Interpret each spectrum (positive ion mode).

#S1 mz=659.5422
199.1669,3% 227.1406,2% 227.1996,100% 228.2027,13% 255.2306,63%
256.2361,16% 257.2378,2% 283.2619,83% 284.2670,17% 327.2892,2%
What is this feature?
Likely CCCCCCCCCCCCCCCC(=O)OCCOCCOCCOCCOCCOC(=O)CCCCCCCCCCC or a close isomer (C38H74O8, [M+H]+). (p = 0.72). Observed at 9.4 min.
Peaks: 227.1996: C14H27O2+ | 255.2306: C16H31O2+ | 283.2619: C18H35O2+

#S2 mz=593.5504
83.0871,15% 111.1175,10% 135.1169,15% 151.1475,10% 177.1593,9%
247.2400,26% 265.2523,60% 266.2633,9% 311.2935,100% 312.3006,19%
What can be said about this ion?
Best ion formula, uncertain: C38H73O4+. This spectrum alone may not be enough to confirm it. (p = 0.63). Observed at 9.9 min.
Peaks: 135.1169: C10H15+ | 151.1475: C11H19+ | 265.2523: C18H33O+ | 311.2935: C20H39O2+

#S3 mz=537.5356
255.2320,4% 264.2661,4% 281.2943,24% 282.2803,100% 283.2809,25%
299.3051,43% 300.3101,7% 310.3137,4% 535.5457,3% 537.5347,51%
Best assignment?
Best ion formula, uncertain: C34H69N2O2+. A better scan would help confirm this. Observed at 9.9 min.

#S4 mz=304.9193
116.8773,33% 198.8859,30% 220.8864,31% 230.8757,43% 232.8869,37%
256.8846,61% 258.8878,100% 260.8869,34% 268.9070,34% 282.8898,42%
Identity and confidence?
Reads as inorganic or metal-containing ion. (p = 0.65). Observed at 10.2 min.

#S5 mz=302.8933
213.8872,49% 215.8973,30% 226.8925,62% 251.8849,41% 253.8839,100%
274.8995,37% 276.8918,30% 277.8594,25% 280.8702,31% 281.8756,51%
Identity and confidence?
Reads as inorganic or metal-containing ion. (p = 0.65). Observed at 10.5 min.

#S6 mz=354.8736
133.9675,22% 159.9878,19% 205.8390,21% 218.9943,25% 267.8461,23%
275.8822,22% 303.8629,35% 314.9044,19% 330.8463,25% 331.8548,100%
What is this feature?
Reads as inorganic or metal-containing ion. (p = 0.65). Observed at 10.6 min.

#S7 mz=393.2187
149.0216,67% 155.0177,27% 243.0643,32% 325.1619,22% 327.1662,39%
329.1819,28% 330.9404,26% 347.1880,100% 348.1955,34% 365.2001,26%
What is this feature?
Losses from the precursor: CH3NO to 348.1955. Observed at 11.2 min.

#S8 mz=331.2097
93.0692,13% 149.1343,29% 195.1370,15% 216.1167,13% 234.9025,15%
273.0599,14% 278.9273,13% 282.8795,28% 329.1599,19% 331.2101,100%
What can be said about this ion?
Low-mass fragments fit 93.0692 C7H9+. Observed at 11.4 min.

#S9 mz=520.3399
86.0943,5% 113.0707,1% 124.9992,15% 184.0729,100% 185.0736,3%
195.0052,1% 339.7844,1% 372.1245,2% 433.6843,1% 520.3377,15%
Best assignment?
Best ion formula, uncertain: C26H51NO7P+. This spectrum alone may not be enough to confirm it. (p = 0.62). Observed at 11.6 min.
Peaks: 124.9992: C2H6O4P+ | 184.0729: C5H15NO4P+ | 520.3377: precursor

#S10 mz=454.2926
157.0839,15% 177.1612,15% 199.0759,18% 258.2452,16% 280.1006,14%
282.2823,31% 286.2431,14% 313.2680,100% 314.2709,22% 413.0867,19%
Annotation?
Best ion formula, uncertain: C21H45NO7P+. Observed at 11.6 min.

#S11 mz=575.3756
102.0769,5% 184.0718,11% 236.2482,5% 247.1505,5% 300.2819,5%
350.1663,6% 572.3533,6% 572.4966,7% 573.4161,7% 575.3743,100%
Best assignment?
Unassigned. Observed at 11.8 min.

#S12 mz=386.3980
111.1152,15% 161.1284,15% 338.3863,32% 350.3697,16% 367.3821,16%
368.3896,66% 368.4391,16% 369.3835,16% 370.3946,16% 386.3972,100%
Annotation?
Best ion formula, uncertain: C24H52NO2+. A better scan would help confirm this. Much of the strong signal is not assigned to this ion. Observed at 11.9 min.

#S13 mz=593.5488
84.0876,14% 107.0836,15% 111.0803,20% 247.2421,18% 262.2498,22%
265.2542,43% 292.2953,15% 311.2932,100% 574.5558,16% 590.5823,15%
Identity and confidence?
Ion formula C38H73O4+; adduct and structure open. Observed at 11.9 min.

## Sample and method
Sample origin: Homo sapiens
MS platform: maXis
Preparation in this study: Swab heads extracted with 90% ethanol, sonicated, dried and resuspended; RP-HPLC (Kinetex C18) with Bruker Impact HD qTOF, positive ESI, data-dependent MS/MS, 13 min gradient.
Method: RP C18 LC-MS/MS positive, maXis qTOF
Material: feces (swab extract)
Extract: 90% ethanol
Data set: AMG 500 antibiotics 09222016
